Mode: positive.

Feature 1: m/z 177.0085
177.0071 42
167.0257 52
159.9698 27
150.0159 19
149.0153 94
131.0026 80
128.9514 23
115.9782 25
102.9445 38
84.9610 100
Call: Reads as inorganic or metal-containing ion. Confidence 0.65. tR 58 s.

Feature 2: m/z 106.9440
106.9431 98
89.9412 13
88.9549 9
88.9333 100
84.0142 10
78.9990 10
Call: Reads as inorganic or metal-containing ion. This scan alone may not settle the call. Confidence 0.78. tR 70 s.

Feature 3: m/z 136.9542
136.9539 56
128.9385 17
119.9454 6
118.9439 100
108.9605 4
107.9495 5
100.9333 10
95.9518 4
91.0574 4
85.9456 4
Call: Reads as inorganic or metal-containing ion. Confidence 0.80. tR 59 s.

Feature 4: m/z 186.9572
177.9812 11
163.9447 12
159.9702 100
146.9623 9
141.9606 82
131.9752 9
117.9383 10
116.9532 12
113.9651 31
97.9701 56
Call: Reads as inorganic or metal-containing ion. Confidence 0.80. tR 62 s.

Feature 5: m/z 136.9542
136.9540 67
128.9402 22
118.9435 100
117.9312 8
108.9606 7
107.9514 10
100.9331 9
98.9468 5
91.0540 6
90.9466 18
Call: Reads as inorganic or metal-containing ion. Confidence 0.80. tR 64 s.

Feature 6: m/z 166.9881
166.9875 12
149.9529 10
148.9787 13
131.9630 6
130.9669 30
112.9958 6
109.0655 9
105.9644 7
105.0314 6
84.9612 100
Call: Reads as inorganic or metal-containing ion. Confidence 0.65. tR 61 s.

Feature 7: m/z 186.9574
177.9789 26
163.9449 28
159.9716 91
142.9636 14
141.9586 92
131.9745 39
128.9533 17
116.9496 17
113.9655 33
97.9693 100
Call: Reads as inorganic or metal-containing ion. Confidence 0.80. tR 64 s.

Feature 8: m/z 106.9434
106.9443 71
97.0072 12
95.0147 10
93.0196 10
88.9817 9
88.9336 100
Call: Reads as inorganic or metal-containing ion. This scan alone may not settle the call. Confidence 0.73. tR 64 s.

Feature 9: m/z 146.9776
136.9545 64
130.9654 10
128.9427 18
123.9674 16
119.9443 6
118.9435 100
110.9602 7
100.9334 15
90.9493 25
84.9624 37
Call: Reads as inorganic or metal-containing ion. Confidence 0.80. tR 60 s.

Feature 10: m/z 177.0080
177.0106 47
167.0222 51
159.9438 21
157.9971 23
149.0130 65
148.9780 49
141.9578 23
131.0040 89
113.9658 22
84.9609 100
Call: Reads as inorganic or metal-containing ion. Confidence 0.65. tR 57 s.

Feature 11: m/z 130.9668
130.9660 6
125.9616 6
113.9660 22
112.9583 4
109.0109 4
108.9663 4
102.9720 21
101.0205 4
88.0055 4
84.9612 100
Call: Reads as inorganic or metal-containing ion. Confidence 0.80. tR 58 s.

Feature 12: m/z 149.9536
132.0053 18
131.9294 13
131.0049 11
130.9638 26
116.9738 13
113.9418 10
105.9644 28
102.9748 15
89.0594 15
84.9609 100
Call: Reads as inorganic or metal-containing ion. Confidence 0.65. tR 70 s.

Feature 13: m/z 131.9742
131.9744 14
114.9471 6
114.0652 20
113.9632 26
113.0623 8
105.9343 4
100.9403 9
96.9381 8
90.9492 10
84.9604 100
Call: Reads as inorganic or metal-containing ion. Confidence 0.65. tR 63 s.

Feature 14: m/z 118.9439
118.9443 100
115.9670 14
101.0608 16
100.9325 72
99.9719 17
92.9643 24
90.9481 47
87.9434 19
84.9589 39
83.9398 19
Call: Reads as inorganic or metal-containing ion. Confidence 0.65. tR 69 s.

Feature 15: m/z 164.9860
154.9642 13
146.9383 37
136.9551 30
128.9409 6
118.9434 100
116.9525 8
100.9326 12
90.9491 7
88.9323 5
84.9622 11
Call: Reads as inorganic or metal-containing ion. Confidence 0.80. tR 65 s.

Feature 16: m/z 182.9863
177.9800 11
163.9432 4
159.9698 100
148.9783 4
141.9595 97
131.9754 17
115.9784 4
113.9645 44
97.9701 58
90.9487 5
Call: Reads as inorganic or metal-containing ion. Confidence 0.80. tR 69 s.

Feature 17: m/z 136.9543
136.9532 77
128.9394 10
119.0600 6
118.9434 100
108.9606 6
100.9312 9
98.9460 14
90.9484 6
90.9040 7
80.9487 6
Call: Reads as inorganic or metal-containing ion. Confidence 0.80. tR 69 s.

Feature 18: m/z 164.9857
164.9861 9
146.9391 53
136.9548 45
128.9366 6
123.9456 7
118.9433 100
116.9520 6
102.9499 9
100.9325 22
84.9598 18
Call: Reads as inorganic or metal-containing ion. Confidence 0.80. tR 64 s.

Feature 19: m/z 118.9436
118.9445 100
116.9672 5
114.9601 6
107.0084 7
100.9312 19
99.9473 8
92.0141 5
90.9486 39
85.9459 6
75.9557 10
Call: Reads as inorganic or metal-containing ion. Confidence 0.80. tR 65 s.

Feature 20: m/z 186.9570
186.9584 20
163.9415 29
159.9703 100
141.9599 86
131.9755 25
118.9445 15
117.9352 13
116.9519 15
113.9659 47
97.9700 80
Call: Reads as inorganic or metal-containing ion. Confidence 0.80. tR 66 s.

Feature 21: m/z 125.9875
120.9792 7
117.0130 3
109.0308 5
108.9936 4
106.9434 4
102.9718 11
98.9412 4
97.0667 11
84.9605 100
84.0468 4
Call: Probably not a sample metabolite as such: iron adduct ion, FeC3H6N2+. This scan alone may not settle the call. Confidence 0.93. tR 58 s.

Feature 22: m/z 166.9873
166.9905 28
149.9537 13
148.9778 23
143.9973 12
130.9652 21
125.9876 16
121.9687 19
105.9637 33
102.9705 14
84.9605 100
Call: Reads as inorganic or metal-containing ion. Confidence 0.80. tR 68 s.

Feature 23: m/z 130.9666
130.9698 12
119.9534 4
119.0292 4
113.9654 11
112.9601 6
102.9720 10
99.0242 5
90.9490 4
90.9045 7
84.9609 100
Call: Reads as inorganic or metal-containing ion. Confidence 0.80. tR 59 s.

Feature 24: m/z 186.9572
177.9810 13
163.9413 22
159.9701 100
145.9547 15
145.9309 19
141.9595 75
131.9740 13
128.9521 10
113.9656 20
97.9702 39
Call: Reads as inorganic or metal-containing ion. Confidence 0.80. tR 61 s.

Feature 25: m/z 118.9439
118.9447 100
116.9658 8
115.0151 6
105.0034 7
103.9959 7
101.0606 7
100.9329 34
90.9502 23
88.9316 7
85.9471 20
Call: Reads as inorganic or metal-containing ion. Confidence 0.65. tR 67 s.

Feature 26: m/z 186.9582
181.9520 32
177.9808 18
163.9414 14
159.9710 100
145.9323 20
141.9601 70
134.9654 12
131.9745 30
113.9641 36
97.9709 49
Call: Reads as inorganic or metal-containing ion. Confidence 0.80. tR 59 s.

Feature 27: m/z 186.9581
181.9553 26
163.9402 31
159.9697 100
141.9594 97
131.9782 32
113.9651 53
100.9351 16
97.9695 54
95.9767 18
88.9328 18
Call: Reads as inorganic or metal-containing ion. Confidence 0.80. tR 70 s.

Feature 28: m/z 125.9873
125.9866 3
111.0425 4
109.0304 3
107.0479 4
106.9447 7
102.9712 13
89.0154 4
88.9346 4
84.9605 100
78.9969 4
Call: Reads as inorganic or metal-containing ion. Confidence 0.80. tR 60 s.

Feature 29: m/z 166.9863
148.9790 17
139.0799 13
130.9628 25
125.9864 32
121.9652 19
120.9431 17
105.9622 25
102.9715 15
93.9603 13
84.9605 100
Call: Reads as inorganic or metal-containing ion. Confidence 0.65. tR 70 s.

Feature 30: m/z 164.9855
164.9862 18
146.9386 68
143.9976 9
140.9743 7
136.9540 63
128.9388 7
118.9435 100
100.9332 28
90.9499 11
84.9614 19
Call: Reads as inorganic or metal-containing ion. Confidence 0.80. tR 66 s.

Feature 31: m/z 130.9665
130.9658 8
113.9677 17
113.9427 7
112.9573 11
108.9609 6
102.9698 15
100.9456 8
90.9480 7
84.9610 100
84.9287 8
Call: Reads as inorganic or metal-containing ion. Confidence 0.80. tR 57 s.

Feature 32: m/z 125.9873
106.9423 14
104.0304 6
102.9713 7
99.0058 8
90.0164 6
89.9452 6
88.9343 14
84.9611 100 [CH3Cl2+]
81.0352 12
78.9972 7
Call: Ion formula probably C3H6Cl2N+. Confidence 0.54. tR 58 s.

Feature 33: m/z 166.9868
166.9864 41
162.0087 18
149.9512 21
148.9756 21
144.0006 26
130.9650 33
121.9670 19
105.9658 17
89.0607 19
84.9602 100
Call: Reads as inorganic or metal-containing ion. Confidence 0.65. tR 63 s.

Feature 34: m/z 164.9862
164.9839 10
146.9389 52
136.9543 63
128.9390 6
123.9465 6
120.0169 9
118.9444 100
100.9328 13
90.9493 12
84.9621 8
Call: Reads as inorganic or metal-containing ion. Confidence 0.80. tR 67 s.

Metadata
MS platform: maXis 4G
Run type: blank
Dataset: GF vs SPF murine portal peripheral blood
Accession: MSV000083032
